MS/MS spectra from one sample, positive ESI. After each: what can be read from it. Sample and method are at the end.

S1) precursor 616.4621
59.0495:999 = C3H7O+;
117.0909:379 = C6H13O2+;
175.1328:131 = C9H19O3+;
57.0339:80 = C3H5O+;
115.0752:41 = C6H11O2+;
233.1747:35;
447.3471:22
Call: Likely PPG (10), CC(O)COC(C)COC(C)COC(C)COC(C)COC(C)COC(C)COC(C)COC(C)COC(C)CO (C30H62O11, [M+NH4]+). Likely class: Organooxygen compounds. Estimated probability 0.81. RT 306 s.
Structure candidates for C30H62O11 [M+NH4]+, most likely first: PPG (10), CC(O)COC(C)COC(C)COC(C)COC(C)COC(C)COC(C)COC(C)COC(C)COC(C)CO 0.81; CC(O)COC(C)COC(C)COC(C)COC(C)COCC(C)OCC(C)OCC(C)OCC(C)OCC(C)O 0.06; something else 0.13

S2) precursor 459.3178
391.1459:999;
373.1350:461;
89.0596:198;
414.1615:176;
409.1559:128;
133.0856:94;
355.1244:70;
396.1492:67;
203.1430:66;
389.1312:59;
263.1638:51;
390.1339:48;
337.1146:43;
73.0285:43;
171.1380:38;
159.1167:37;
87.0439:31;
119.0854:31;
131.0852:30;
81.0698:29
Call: Ion formula probably C25H44N2NaO4+. Another ion of the same compound would help confirm this. Much of the strong signal is not assigned to this ion. RT 305 s.

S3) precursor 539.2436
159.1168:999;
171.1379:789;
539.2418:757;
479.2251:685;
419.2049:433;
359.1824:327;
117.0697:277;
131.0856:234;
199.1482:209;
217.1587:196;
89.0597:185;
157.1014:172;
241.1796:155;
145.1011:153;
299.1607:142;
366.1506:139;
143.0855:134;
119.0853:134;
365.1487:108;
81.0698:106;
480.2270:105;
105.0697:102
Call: Neutral losses: C6H12O6 to 359.1824. By mass alone: 171.1379 C10H19O2+, 159.1168 C12H15+, 157.1014 C12H13+, 145.1011 C11H13+, 143.0855 C11H11+, 131.0856 C10H11+, 119.0853 C9H11+, 117.0697 C9H9+, 105.0697 C8H9+, 89.0597 C4H9O2+, 81.0698 C6H9+. Commonly read as 89.0597 (polyethylene glycol unit), though other structures fit. No formula scored well. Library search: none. RT 309 s.

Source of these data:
Species: Homo sapiens
Mass spectrometer: Q Exactive
Study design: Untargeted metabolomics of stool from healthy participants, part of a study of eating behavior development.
Clinical group: healthy
Material: stool
Method: C18 RP-UHPLC, Q Exactive, positive mode
Extract: ethanol-water (9:1)
Project: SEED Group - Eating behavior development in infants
Keywords: Metabolomics
